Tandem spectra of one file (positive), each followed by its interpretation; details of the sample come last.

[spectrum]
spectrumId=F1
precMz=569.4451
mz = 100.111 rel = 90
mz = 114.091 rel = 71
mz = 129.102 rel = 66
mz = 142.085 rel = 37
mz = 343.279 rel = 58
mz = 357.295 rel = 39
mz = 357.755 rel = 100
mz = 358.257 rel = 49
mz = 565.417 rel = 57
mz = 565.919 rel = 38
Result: Fragments with one fitting formula: 100.111 C6H14N+. No confident formula. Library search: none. Retention time: 5.2 min.

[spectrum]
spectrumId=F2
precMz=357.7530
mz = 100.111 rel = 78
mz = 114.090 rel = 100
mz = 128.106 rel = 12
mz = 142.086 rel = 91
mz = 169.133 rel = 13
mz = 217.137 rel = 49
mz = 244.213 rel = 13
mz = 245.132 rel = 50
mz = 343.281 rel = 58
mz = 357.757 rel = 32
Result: Fragments with one fitting formula: 100.111 C6H14N+. No confident formula. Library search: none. Retention time: 5.3 min.

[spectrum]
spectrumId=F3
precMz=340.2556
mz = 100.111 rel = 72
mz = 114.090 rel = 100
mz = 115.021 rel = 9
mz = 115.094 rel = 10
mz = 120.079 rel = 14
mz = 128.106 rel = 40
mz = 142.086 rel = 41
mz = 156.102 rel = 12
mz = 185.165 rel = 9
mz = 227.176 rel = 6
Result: Fragments with one fitting formula: 100.111 C6H14N+. Tentative formulas, best first: C18H34N3O3+ (score 0.20, explains 85%). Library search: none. Retention time: 5.4 min.

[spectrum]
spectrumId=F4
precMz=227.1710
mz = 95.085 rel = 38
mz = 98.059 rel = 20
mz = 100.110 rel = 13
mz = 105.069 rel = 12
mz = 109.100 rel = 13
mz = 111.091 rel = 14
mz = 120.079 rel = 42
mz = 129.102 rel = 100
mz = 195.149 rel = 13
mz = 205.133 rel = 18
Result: Fragments with one fitting formula: 100.110 C6H14N+. No confident formula. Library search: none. Retention time: 5.4 min.

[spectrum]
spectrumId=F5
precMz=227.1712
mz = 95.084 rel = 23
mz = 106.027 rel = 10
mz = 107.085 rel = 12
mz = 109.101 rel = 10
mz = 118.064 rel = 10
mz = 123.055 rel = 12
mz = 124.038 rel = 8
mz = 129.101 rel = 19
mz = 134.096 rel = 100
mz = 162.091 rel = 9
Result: Tentative formulas, best first: C12H23N2O2+ (score 0.16, explains 85%). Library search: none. Retention time: 5.6 min.

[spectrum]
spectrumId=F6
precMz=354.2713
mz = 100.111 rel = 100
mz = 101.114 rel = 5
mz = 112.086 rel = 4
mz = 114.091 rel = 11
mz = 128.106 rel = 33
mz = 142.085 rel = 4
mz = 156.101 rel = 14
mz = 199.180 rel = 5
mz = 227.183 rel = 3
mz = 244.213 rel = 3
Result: Fragments with one fitting formula: 100.111 C6H14N+. Tentative formulas, best first: C19H36N3O3+ (score 0.18, explains 81%). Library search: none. Retention time: 5.8 min.

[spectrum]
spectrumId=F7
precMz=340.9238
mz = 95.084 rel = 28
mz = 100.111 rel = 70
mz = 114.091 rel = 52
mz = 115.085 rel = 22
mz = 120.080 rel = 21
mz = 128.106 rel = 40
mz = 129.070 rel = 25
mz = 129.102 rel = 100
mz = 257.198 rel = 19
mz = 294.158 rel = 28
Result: Fragments with one fitting formula: 115.085 C5H11N2O+, 100.111 C6H14N+. No confident formula. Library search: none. Retention time: 5.9 min.

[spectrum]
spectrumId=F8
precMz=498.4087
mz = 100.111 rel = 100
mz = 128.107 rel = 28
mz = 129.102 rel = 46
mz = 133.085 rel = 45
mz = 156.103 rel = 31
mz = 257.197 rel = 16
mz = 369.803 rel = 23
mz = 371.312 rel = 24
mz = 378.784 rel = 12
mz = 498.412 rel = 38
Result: Fragments with one fitting formula: 156.103 C8H14NO2+, 100.111 C6H14N+. No confident formula. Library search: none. Retention time: 6.0 min.

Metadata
Organism or sample type: Photorhabdus or Xenorhabdus
Acquired on: impact
Preparation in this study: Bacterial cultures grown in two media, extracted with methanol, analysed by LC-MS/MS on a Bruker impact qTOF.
Sample: method: Bruker impact qTOF LC-MS/MS; extract: methanol; material: bacterial culture extract
Title: PhotoXeno Thai screen
MassIVE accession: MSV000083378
